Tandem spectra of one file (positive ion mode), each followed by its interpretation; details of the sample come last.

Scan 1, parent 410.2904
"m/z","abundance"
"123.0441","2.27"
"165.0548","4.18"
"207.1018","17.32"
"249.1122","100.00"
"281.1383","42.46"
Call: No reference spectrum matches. Formula candidates: C23H40NO5+ (score 0.10, explains 59%). Observed at 11.0 min.

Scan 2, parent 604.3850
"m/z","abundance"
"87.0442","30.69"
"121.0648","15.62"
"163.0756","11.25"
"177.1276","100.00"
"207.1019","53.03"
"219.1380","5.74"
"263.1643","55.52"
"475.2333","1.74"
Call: Likely Cc1cc(CCC(=O)OCCOCCOCCOC(=O)CCc2cc(C)c(O)c(C(C)(C)C)c2)cc(C(C)(C)C)c1O (C34H50O8, [M+NH4]+). Likely class: Benzene and substituted derivatives. Confidence 0.85. Observed at 11.1 min.
Ranked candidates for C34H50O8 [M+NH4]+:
- Cc1cc(CCC(=O)OCCOCCOCCOC(=O)CCc2cc(C)c(O)c(C(C)(C)C)c2)cc(C(C)(C)C)c1O (0.85)
- something else (0.15)

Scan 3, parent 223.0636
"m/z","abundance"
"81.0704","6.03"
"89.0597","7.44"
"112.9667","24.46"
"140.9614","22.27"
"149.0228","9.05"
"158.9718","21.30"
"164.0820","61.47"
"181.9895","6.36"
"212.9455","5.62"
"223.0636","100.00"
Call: Reads as iron adduct ion (FeC8H18NONa+). A better scan would help confirm this. Confidence 0.69. Observed at 11.2 min.

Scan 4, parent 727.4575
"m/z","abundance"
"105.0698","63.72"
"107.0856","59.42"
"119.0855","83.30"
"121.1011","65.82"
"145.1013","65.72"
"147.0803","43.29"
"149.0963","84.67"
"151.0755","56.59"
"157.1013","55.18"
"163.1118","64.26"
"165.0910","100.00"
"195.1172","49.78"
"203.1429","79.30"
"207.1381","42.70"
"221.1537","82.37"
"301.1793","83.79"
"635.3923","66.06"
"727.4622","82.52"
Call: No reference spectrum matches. Formula candidates: C46H63O7+ (score 0.51, explains 100%); C39H68O10P+ (score 0.09, explains 100%). The first would be C46H62O7 as [M+H]+. Small ions: 149.0963 C10H13O+, 121.1011 C9H13+, 119.0855 C9H11+. Observed at 10.2 min.

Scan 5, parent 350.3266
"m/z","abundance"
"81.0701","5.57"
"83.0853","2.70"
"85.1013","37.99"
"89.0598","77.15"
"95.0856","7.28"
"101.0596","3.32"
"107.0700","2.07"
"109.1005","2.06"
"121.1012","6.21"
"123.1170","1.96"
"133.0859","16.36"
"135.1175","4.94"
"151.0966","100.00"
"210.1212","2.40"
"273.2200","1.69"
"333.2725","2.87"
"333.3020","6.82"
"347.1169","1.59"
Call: Tentatively 2-[2-(2-tridecoxyethoxy)ethoxy]ethanol, CCCCCCCCCCCCCOCCOCCOCCO or a related isomer (C19H40O4, [M+NH4]+). Likely class: Organooxygen compounds. Confidence 0.58. Observed at 10.9 min.
Ranked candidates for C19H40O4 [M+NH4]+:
- 2-[2-(2-tridecoxyethoxy)ethoxy]ethanol, CCCCCCCCCCCCCOCCOCCOCCO (0.58)
- something else (0.42)

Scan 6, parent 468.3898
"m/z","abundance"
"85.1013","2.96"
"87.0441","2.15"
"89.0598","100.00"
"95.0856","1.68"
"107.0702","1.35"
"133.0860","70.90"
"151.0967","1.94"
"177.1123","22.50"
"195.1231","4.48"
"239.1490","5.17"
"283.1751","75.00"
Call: Likely formula C24H50O7 ([M+NH4]+, ion C24H54NO7+). Likely class: Organooxygen compounds. Confidence 0.84. Observed at 10.6 min.
Ranked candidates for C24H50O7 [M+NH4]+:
- Hexaethylene glycol monododecyl ether, CCCCCCCCCCCCOCCOCCOCCOCCOCCOCCO (0.38)
- CCCCCCCCCCC(C)OCCOCCOCCOCCOCCOCCO (in silico) (0.05)
- something else (0.57)

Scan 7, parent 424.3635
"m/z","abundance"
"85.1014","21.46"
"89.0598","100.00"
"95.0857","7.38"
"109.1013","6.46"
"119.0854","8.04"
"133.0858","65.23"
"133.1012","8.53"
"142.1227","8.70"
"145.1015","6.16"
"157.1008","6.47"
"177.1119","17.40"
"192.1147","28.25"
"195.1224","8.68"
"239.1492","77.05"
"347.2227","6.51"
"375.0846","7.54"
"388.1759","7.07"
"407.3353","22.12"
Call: Likely Laureth-5, CCCCCCCCCCCCOCCOCCOCCOCCOCCO or a close isomer (C22H46O6, [M+NH4]+). Likely class: Organooxygen compounds. Confidence 0.77. Observed at 10.7 min.
Ranked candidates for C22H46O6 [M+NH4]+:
- Laureth-5, CCCCCCCCCCCCOCCOCCOCCOCCOCCO (0.77)
- something else (0.23)

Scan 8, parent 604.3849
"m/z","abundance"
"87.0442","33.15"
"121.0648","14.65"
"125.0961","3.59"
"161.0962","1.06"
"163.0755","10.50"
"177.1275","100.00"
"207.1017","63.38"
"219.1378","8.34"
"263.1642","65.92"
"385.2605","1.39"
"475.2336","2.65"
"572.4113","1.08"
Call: Likely Cc1cc(CCC(=O)OCCOCCOCCOC(=O)CCc2cc(C)c(O)c(C(C)(C)C)c2)cc(C(C)(C)C)c1O (C34H50O8, [M+NH4]+). Likely class: Benzene and substituted derivatives. Confidence 0.85. Observed at 11.2 min.
Ranked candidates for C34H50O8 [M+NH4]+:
- Cc1cc(CCC(=O)OCCOCCOCCOC(=O)CCc2cc(C)c(O)c(C(C)(C)C)c2)cc(C(C)(C)C)c1O (0.85)
- something else (0.15)

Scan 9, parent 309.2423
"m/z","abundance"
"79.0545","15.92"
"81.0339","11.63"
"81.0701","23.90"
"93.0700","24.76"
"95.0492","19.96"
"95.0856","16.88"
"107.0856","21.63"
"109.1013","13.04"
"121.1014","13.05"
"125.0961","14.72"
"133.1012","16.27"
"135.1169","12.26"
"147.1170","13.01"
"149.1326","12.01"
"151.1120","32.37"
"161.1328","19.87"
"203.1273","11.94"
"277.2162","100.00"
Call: Likely the lipid FA 18:3;O methyl ester (C19H32O3, [M+H]+). Confidence 0.75. Observed at 11.0 min.

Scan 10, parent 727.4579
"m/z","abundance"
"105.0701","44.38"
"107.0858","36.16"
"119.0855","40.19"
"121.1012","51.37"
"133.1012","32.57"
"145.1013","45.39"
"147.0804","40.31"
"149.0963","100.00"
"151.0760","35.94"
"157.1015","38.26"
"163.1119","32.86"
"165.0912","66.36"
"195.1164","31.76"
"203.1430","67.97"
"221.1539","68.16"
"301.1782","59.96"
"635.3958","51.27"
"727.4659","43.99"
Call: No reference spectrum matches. Formula candidates: C46H63O7+ (score 0.59, explains 94%). The first would be C46H62O7 as [M+H]+. Small ions: 149.0963 C10H13O+, 145.1013 C11H13+, 121.1012 C9H13+. Observed at 10.4 min.

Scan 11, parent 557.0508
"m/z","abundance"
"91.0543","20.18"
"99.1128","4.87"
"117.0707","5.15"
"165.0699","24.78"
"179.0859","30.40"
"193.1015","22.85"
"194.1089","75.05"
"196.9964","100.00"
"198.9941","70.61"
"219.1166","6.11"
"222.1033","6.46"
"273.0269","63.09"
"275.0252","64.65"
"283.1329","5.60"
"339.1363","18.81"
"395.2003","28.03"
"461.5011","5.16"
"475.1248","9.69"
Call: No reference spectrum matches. Formula: undetermined. Small ions: 117.0707 C9H9+, 91.0543 C7H7+. Observed at 11.4 min.

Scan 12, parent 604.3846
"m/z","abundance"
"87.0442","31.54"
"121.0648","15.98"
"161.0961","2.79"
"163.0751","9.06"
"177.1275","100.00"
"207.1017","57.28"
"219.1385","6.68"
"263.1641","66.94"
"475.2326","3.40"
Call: Likely Cc1cc(CCC(=O)OCCOCCOCCOC(=O)CCc2cc(C)c(O)c(C(C)(C)C)c2)cc(C(C)(C)C)c1O (C34H50O8, [M+NH4]+). Likely class: Benzene and substituted derivatives. Confidence 0.85. Observed at 11.3 min.
Ranked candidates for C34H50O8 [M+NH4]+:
- Cc1cc(CCC(=O)OCCOCCOCCOC(=O)CCc2cc(C)c(O)c(C(C)(C)C)c2)cc(C(C)(C)C)c1O (0.85)
- something else (0.15)

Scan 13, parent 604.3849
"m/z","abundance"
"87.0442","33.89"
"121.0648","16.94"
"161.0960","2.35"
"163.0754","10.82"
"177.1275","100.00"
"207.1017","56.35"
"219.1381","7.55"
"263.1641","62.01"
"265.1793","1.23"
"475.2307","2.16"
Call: Likely Cc1cc(CCC(=O)OCCOCCOCCOC(=O)CCc2cc(C)c(O)c(C(C)(C)C)c2)cc(C(C)(C)C)c1O (C34H50O8, [M+NH4]+). Likely class: Benzene and substituted derivatives. Confidence 0.85. Observed at 11.0 min.
Ranked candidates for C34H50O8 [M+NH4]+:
- Cc1cc(CCC(=O)OCCOCCOCCOC(=O)CCc2cc(C)c(O)c(C(C)(C)C)c2)cc(C(C)(C)C)c1O (0.85)
- something else (0.15)

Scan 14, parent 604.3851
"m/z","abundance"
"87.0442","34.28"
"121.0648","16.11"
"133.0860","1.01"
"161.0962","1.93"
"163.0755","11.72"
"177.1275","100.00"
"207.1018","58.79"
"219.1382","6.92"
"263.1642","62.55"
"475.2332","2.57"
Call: Likely Cc1cc(CCC(=O)OCCOCCOCCOC(=O)CCc2cc(C)c(O)c(C(C)(C)C)c2)cc(C(C)(C)C)c1O (C34H50O8, [M+NH4]+). Likely class: Benzene and substituted derivatives. Confidence 0.85. Observed at 10.9 min.
Ranked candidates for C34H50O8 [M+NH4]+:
- Cc1cc(CCC(=O)OCCOCCOCCOC(=O)CCc2cc(C)c(O)c(C(C)(C)C)c2)cc(C(C)(C)C)c1O (0.85)
- something else (0.15)

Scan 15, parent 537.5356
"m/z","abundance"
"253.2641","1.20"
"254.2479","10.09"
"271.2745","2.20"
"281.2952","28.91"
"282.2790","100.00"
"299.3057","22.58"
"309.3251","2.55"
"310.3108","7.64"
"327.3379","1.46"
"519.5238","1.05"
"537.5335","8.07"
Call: Tentatively N-[2-(hexadecanoylamino)ethyl]hexadecanamide, CCCCCCCCCCCCCCCC(=O)NCCNC(=O)CCCCCCCCCCCCCCC or a related isomer (C34H68N2O2, [M+H]+). Likely class: Fatty Acyls. Confidence 0.57. Observed at 11.4 min.
Ranked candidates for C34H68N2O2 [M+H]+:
- N-[2-(hexadecanoylamino)ethyl]hexadecanamide, CCCCCCCCCCCCCCCC(=O)NCCNC(=O)CCCCCCCCCCCCCCC (0.57)
- CCCCCCCCCCCCCCCCCC(=O)NCCNC(=O)CCCCCCCCCCCCC (in silico) (0.04)
- something else (0.39)

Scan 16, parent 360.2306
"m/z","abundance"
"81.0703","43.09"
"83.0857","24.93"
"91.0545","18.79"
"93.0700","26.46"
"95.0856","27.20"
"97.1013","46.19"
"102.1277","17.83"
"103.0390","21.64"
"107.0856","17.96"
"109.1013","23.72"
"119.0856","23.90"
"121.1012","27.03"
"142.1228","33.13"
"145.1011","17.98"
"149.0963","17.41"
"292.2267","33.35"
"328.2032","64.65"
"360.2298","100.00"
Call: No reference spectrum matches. Formula candidates: C18H35NO4P+ (score 0.12, explains 100%). Losses from the precursor: CH4O to 328.2032. Small ions: 142.1228 C8H16NO+, 97.1013 C7H13+, 81.0703 C6H9+. Observed at 11.0 min.

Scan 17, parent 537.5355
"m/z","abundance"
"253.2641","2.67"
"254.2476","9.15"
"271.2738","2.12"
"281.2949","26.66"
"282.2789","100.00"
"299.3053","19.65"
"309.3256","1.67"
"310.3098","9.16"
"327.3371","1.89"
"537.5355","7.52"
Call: Tentatively N-[2-(hexadecanoylamino)ethyl]hexadecanamide, CCCCCCCCCCCCCCCC(=O)NCCNC(=O)CCCCCCCCCCCCCCC or a related isomer (C34H68N2O2, [M+H]+). Likely class: Fatty Acyls. Confidence 0.57. Observed at 11.3 min.
Ranked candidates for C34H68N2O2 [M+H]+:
- N-[2-(hexadecanoylamino)ethyl]hexadecanamide, CCCCCCCCCCCCCCCC(=O)NCCNC(=O)CCCCCCCCCCCCCCC (0.57)
- CCCCCCCCCCCCCCCCCC(=O)NCCNC(=O)CCCCCCCCCCCCC (in silico) (0.04)
- something else (0.39)

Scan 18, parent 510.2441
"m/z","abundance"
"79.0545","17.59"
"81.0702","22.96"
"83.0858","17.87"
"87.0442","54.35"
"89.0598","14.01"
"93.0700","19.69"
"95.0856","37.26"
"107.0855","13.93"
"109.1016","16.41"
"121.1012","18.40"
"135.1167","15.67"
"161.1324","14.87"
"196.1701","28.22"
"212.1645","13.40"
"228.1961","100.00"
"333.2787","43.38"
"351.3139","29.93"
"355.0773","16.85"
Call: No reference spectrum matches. Formula candidates: C24H36N3O9+ (score 0.13, explains 94%). Small ions: 95.0856 C7H11+, 87.0442 C4H7O2+, 81.0702 C6H9+. Observed at 11.2 min.

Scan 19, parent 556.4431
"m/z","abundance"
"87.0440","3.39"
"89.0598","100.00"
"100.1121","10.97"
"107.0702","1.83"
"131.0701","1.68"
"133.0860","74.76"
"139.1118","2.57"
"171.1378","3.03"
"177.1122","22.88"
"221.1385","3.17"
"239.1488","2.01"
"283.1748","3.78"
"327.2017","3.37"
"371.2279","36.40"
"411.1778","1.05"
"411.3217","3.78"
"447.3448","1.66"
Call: Likely Octaethylene glycol monododecyl ether, CCCCCCCCCCCCOCCOCCOCCOCCOCCOCCOCCOCCO or a close isomer (C28H58O9, [M+NH4]+). Likely class: Organooxygen compounds. Confidence 0.74. Observed at 10.6 min.
Ranked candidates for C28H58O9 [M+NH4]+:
- Octaethylene glycol monododecyl ether, CCCCCCCCCCCCOCCOCCOCCOCCOCCOCCOCCOCCO (0.74)
- something else (0.26)

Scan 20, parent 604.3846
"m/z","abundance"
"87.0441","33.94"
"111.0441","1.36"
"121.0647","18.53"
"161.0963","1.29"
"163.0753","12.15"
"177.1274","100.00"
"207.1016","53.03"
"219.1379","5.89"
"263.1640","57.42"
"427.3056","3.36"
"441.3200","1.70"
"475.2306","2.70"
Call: Likely Cc1cc(CCC(=O)OCCOCCOCCOC(=O)CCc2cc(C)c(O)c(C(C)(C)C)c2)cc(C(C)(C)C)c1O (C34H50O8, [M+NH4]+). Likely class: Benzene and substituted derivatives. Confidence 0.85. Observed at 11.4 min.
Ranked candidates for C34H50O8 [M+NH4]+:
- Cc1cc(CCC(=O)OCCOCCOCCOC(=O)CCc2cc(C)c(O)c(C(C)(C)C)c2)cc(C(C)(C)C)c1O (0.85)
- something else (0.15)

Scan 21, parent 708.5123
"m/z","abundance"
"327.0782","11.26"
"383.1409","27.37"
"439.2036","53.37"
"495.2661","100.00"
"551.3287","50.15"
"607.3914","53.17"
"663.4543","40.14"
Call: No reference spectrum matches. Formula candidates: C44H71NO4P+ (score 0.12, explains 100%). Losses from the precursor: C2H7N to 663.4543. Observed at 11.1 min.

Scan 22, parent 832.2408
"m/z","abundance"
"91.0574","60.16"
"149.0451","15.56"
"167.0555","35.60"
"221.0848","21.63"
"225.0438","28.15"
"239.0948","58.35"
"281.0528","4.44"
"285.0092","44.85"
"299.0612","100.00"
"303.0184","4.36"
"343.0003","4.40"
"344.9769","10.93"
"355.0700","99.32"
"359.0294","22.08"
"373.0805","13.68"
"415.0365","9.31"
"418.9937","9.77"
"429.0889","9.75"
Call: Likely siloxane background ion. Confidence 0.95. Observed at 11.4 min.

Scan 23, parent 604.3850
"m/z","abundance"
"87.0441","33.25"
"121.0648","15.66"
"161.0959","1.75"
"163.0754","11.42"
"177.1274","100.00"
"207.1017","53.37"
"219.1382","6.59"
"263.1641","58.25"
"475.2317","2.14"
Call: Likely Cc1cc(CCC(=O)OCCOCCOCCOC(=O)CCc2cc(C)c(O)c(C(C)(C)C)c2)cc(C(C)(C)C)c1O (C34H50O8, [M+NH4]+). Likely class: Benzene and substituted derivatives. Confidence 0.85. Observed at 10.8 min.
Ranked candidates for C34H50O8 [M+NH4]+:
- Cc1cc(CCC(=O)OCCOCCOCCOC(=O)CCc2cc(C)c(O)c(C(C)(C)C)c2)cc(C(C)(C)C)c1O (0.85)
- something else (0.15)

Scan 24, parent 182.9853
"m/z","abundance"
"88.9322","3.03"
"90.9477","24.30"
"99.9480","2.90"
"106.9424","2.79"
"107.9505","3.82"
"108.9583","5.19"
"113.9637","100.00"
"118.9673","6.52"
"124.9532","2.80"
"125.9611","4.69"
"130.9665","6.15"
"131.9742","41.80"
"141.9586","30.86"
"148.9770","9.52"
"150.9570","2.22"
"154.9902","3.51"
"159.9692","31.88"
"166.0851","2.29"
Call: Reads as iron adduct ion (FeC5H7N2O2+). Confidence 0.91. Observed at 11.2 min.

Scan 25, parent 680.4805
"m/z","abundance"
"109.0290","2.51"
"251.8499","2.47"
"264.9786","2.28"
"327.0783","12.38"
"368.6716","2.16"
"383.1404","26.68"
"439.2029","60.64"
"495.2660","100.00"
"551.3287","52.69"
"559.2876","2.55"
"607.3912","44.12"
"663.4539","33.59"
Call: Likely Tris(2,4-di-tert-butylphenyl)phosphate, CC(C)(C)c1ccc(OP(=O)(Oc2ccc(C(C)(C)C)cc2C(C)(C)C)Oc2ccc(C(C)(C)C)cc2C(C)(C)C)c(C(C)(C)C)c1 (C42H63O4P, [M+NH4]+). Likely class: Organic phosphoric acids and derivatives. Confidence 0.84. Observed at 11.2 min.
Ranked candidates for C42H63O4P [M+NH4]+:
- Tris(2,4-di-tert-butylphenyl)phosphate, CC(C)(C)c1ccc(OP(=O)(Oc2ccc(C(C)(C)C)cc2C(C)(C)C)Oc2ccc(C(C)(C)C)cc2C(C)(C)C)c(C(C)(C)C)c1 (0.84)
- something else (0.16)

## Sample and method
Source given for the study: environmental samples
MS platform: Q Exactive
Preparation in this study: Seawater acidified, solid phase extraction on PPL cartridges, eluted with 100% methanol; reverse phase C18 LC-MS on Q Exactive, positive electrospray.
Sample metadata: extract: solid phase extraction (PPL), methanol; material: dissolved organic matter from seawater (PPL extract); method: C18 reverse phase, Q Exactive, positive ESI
Study: Lab ETNP 2017 and 2018
